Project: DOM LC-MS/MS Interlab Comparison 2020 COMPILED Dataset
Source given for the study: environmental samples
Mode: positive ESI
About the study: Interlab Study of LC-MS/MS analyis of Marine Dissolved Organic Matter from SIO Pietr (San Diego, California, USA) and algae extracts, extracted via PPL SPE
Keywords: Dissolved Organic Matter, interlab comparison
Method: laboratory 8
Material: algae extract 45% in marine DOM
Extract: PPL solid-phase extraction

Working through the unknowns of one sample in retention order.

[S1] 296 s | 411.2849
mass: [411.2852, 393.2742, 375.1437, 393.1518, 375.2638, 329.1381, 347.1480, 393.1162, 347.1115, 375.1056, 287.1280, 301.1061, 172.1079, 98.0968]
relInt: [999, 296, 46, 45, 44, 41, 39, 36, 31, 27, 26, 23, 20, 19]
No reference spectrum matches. Candidate ion formulas, none certain: C22H39N2O5+ 0.90. Top candidate: [M+H]+ of C22H38N2O5. If C22H39N2O5+: fragments: 393.2742 C22H37N2O4+, 375.2638 C22H35N2O3+, 98.0968 C6H12N+. Precursor loses H2O to 393.2742, 2 H2O to 375.2638.

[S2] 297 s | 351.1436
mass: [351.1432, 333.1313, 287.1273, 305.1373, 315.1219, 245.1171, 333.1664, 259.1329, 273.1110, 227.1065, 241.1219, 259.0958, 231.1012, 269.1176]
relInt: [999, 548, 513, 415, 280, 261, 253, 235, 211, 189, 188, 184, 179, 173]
label: ["C18H23O7+ (precursor)", null, "C17H19O4+", null, null, "C15H17O3+", null, "C16H19O3+", null, "C15H15O2+", "C16H17O2+", null, "C14H15O3+", "C17H17O3+"]
C18H23O7+; most likely C18H22O7 as [M+H]+. No structure assigned.

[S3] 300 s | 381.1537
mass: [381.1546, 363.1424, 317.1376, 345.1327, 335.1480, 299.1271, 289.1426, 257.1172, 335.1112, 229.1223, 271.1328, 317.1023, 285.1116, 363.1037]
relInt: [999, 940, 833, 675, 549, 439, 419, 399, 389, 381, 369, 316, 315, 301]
label: ["C19H25O8+ (precursor)", null, null, null, null, null, null, "C16H17O3+", null, "C15H17O2+", "C17H19O3+", "C17H17O6+", "C17H17O4+", null]
C19H25O8+; most likely C19H24O8 as [M+H]+. No structure assigned.

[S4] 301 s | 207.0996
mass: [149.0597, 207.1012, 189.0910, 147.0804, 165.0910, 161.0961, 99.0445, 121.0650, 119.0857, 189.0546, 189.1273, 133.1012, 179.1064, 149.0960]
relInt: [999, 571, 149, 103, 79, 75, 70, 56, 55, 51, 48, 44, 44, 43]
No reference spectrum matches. Formula: undetermined. Small ions: 147.0804 C10H11O+, 99.0445 C5H7O2+.

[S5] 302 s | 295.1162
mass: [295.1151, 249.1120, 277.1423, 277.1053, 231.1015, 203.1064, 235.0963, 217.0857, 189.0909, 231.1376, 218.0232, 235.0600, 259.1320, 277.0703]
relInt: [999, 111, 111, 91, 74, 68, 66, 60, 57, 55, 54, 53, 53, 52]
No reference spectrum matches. Formula: undetermined. Precursor loses H2O to 277.1053, CH2O2 to 249.1120, C2H4O2 to 235.0963, CH2O2 + H2O to 231.1015.

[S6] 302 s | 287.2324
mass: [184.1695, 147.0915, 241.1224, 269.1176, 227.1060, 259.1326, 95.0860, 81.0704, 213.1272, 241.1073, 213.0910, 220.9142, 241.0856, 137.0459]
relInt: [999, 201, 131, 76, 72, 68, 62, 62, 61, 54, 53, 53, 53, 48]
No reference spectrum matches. Candidate ion formulas, none certain: C15H31N2O3+ 0.35. Small ions: 95.0860 C7H11+, 81.0704 C6H9+.

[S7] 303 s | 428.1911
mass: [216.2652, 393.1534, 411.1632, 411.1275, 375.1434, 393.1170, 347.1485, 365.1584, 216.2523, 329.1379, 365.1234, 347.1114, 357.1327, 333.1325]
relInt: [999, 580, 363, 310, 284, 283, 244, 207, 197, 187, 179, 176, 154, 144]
C20H30NO9+; most likely C20H26O9 as [M+NH4]+. No structure assigned.

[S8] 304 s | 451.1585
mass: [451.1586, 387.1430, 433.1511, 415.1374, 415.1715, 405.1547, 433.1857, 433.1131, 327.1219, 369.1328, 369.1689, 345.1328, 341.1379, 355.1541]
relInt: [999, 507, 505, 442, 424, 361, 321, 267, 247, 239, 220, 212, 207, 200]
Tentative composition C22H27O10+. This scan alone may not settle the call.

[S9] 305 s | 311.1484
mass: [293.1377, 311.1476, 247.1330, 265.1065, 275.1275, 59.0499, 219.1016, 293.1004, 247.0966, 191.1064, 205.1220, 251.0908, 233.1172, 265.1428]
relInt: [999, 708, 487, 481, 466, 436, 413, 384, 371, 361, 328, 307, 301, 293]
label: [null, "C16H23O6+ (precursor)", "C15H19O3+", "C14H17O5+", "C16H19O4+", "C3H7O+", "C13H15O3+", null, "C14H15O4+", "C12H15O2+", "C13H17O2+", "C13H15O5+", "C14H17O3+", null]
C16H23O6+; most likely C16H22O6 as [M+H]+. No structure assigned.

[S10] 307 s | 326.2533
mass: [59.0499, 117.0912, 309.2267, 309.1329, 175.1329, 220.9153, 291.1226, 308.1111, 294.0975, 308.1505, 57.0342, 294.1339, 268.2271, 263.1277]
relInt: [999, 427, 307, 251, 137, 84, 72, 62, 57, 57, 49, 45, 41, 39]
label: ["C3H7O+", "C6H13O2+", "C15H33O6+", null, "C9H19O3+", null, null, null, null, null, "C3H5O+", null, null, null]
Likely PPG (5), CC(O)COC(C)COC(C)COC(C)COC(C)CO or a close isomer (C15H32O6, [M+NH4]+). Class: Organooxygen compounds.
Candidates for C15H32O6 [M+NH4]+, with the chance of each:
  PPG (5), CC(O)COC(C)COC(C)COC(C)COC(C)CO 0.41
  OCCCOCCCOCCCOCCCOCCCO 0.07
  CC(O)COC(C)COCC(C)OCC(C)OCC(C)O 0.05
  CC(O)COCC(C)OC(C)COCC(C)OC(C)CO 0.04
  other 0.43

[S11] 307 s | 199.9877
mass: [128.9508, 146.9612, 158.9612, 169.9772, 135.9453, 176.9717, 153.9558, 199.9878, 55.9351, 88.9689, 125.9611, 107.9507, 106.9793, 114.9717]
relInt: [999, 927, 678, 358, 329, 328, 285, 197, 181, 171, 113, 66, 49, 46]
Likely inorganic or metal-containing ion.

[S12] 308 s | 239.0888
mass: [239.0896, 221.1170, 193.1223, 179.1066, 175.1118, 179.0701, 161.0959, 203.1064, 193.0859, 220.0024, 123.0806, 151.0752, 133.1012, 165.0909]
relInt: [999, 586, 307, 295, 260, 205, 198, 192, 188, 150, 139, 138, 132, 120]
Composition C10H16NaO5+; not identified further. Another ion of the same compound would help confirm this.

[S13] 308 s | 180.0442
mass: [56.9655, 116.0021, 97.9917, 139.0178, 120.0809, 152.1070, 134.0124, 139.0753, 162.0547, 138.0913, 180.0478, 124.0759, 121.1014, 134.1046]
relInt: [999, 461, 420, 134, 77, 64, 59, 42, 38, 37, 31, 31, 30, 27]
Reads as calcium adduct ion (CaC6H10N3O+).

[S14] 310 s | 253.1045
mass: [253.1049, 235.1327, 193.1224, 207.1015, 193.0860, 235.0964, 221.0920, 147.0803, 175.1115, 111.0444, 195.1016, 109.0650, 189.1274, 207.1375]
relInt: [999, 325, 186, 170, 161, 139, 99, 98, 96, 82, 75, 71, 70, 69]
label: ["C11H18NaO5+ (precursor)", null, null, null, "C11H13O3+", null, null, "C10H11O+", null, "C6H7O2+", "C11H15O3+", "C7H9O+", null, null]
C11H18NaO5+; most likely C11H18O5 as [M+Na]+. No structure assigned. This scan alone may not settle the call.

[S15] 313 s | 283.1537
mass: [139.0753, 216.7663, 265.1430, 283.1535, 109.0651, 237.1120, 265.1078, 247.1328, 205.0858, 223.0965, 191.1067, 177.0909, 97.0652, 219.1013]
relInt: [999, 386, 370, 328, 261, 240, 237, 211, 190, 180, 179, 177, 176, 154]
label: ["C8H11O2+", null, "C15H21O4+", "C15H23O5+ (precursor)", "C7H9O+", "C13H17O4+", null, "C15H19O3+", "C12H13O3+", "C12H15O4+", "C12H15O2+", "C11H13O2+", "C6H9O+", "C13H15O3+"]
C15H23O5+; most likely C15H22O5 as [M+H]+. No structure assigned.
Candidates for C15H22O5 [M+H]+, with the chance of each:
  artemisinin, CC1CCC2C(C)C(=O)OC3OC4(C)CCC1C32OO4 0.08
  Mitibetaimol E, CC1(C)C=CC(=O)C2(C)OC2C(O)CC2(C)OC2C1O 0.06
  CC1CCC2CC(=O)OC3(C)OC4(C)CCC1C23OO4 0.05
  other 0.81

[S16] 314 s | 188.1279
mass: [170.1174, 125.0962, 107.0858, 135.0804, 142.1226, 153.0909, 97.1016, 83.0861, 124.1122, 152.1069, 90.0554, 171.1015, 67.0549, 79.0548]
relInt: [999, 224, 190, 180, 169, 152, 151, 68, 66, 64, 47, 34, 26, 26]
label: ["C9H16NO2+", "C8H13O+", "C8H11+", "C9H11O+", "C8H16NO+", "C9H13O2+", "C7H13+", "C6H11+", "C8H14N+", "C9H14NO+", "C3H8NO2+", null, null, null]
[M+H]+ of C9H17NO3; best candidate, uncertain: 9-amino-9-oxononanoic acid, NC(=O)CCCCCCCC(=O)O. Class: Fatty Acyls.
Candidates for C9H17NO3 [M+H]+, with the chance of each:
  9-amino-9-oxononanoic acid, NC(=O)CCCCCCCC(=O)O 0.53
  8-amino-7-oxononanoic acid, CC(N)C(=O)CCCCCC(=O)O 0.07
  8-amino-2-methyl-8-oxooctanoic acid, CC(CCCCCC(N)=O)C(=O)O 0.05
  other 0.35

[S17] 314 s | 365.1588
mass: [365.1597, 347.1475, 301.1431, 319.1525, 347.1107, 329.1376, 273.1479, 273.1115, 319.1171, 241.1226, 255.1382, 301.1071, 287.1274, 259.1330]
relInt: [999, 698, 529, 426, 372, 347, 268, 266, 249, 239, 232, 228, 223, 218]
label: ["C19H25O7+ (precursor)", null, "C18H21O4+", null, null, null, null, null, null, "C16H17O2+", "C17H19O2+", "C17H17O5+", "C17H19O4+", "C16H19O3+"]
C19H25O7+; most likely C19H24O7 as [M+H]+. No structure assigned.

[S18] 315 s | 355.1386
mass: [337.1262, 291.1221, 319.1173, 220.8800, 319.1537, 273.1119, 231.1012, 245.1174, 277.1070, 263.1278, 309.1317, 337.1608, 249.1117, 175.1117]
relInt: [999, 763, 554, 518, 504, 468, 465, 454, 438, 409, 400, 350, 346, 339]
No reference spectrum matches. Formula: undetermined. Precursor loses 2 H2O to 319.1173.

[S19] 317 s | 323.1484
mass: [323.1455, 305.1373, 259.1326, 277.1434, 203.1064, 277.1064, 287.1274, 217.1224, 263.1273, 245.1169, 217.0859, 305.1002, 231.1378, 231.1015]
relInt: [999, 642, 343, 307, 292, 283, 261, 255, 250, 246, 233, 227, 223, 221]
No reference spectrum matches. Formula: undetermined. Precursor loses 2 H2O to 287.1274, CH2O2 to 277.1434, C2H6O to 277.1064, CH2O2 + H2O to 259.1326.

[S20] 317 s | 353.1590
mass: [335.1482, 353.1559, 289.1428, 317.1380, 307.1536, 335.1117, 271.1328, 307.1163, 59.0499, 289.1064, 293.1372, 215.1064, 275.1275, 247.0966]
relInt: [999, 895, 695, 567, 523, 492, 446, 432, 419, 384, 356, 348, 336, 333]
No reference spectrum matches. Formula: undetermined. Precursor loses H2O to 335.1482, 2 H2O to 317.1380, CH2O2 to 307.1536, CH2O2 + H2O to 289.1428.

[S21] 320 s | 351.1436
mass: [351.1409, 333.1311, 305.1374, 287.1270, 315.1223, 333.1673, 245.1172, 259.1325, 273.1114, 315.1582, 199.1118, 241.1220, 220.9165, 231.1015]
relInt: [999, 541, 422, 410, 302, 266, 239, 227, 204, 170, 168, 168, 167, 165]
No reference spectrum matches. Formula: undetermined. Precursor loses 2 H2O to 315.1223.

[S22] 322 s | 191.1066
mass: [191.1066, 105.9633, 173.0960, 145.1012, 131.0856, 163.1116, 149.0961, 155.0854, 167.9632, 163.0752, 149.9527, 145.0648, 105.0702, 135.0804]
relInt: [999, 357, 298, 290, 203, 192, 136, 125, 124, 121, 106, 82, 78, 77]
label: ["C12H15O2+ (precursor)", null, "C12H13O+", "C11H13+", "C10H11+", "C11H15O+", "C10H13O+", "C12H11+", null, "C10H11O2+", null, "C10H9O+", "C8H9+", "C9H11O+"]
Composition C12H15O2+; not identified further.

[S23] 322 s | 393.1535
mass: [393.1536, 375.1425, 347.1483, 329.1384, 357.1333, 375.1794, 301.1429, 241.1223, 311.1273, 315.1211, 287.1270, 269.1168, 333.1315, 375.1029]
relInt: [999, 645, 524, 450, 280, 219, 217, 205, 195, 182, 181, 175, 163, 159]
label: ["C20H25O8+ (precursor)", null, null, "C19H21O5+", "C20H21O6+", null, "C18H21O4+", "C16H17O2+", "C19H19O4+", null, null, "C17H17O3+", null, null]
C20H25O8+; most likely C20H24O8 as [M+H]+. No structure assigned.

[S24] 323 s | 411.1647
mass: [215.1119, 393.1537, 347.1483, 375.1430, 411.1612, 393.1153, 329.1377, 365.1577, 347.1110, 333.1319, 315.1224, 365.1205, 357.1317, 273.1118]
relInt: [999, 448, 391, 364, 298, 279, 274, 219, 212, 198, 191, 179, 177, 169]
C20H27O9+; most likely C20H26O9 as [M+H]+. No structure assigned.

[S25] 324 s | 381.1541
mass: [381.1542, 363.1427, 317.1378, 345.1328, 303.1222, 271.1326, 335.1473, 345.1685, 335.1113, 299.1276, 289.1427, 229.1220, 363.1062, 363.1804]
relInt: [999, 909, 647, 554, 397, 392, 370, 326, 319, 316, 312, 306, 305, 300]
label: ["C19H25O8+ (precursor)", null, "C18H21O5+", "C19H21O6+", "C17H19O5+", "C17H19O3+", null, null, null, "C18H19O4+", null, "C15H17O2+", null, null]
C19H25O8+; most likely C19H24O8 as [M+H]+. No structure assigned.

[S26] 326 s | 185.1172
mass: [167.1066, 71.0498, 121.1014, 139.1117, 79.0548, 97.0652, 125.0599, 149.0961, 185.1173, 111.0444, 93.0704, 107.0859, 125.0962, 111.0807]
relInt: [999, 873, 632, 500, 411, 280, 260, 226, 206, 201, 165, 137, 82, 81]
label: ["C10H15O2+", "C4H7O+", "C9H13+", "C9H15O+", "C6H7+", "C6H9O+", "C7H9O2+", "C10H13O+", "C10H17O3+ (precursor)", "C6H7O2+", "C7H9+", "C8H11+", "C8H13O+", "C7H11O+"]
C10H17O3+; most likely C10H16O3 as [M+H]+. No structure assigned.

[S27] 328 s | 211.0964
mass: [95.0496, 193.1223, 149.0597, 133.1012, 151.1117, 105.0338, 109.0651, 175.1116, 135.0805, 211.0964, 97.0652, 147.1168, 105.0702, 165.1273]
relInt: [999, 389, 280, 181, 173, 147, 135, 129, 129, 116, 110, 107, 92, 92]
label: ["C6H7O+", null, "C9H9O2+", "C10H13+", null, "C7H5O+", "C7H9O+", null, "C9H11O+", "C11H15O4+ (precursor)", "C6H9O+", null, "C8H9+", null]
[M+H]+ of C11H14O4; a weak lead is 2-(2-Hydroxyethoxy)ethyl benzoate, O=C(OCCOCCO)c1ccccc1 or something close to it. Class: Benzene and substituted derivatives.
Candidates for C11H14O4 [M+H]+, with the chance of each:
  2-(2-Hydroxyethoxy)ethyl benzoate, O=C(OCCOCCO)c1ccccc1 0.32
  other 0.68

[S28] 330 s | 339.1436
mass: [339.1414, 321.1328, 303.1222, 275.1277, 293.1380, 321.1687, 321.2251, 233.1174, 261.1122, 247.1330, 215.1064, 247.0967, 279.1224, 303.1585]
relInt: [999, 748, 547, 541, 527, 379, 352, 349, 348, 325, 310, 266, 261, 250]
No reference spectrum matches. Formula: undetermined. Precursor loses H2O to 321.1328, 2 H2O to 303.1222, CH2O2 to 293.1380, CH2O2 + H2O to 275.1277.

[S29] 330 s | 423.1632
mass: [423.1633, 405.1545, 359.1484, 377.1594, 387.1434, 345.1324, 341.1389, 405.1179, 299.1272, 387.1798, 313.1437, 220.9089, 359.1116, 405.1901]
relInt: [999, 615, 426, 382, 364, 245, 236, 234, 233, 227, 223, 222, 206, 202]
label: ["C21H27O9+ (precursor)", "C21H25O8+", "C20H23O6+", "C20H25O7+", "C21H23O7+", null, "C20H21O5+", null, "C18H19O4+", null, "C19H21O4+", null, null, null]
C21H27O9+; most likely C21H26O9 as [M+H]+. No structure assigned.
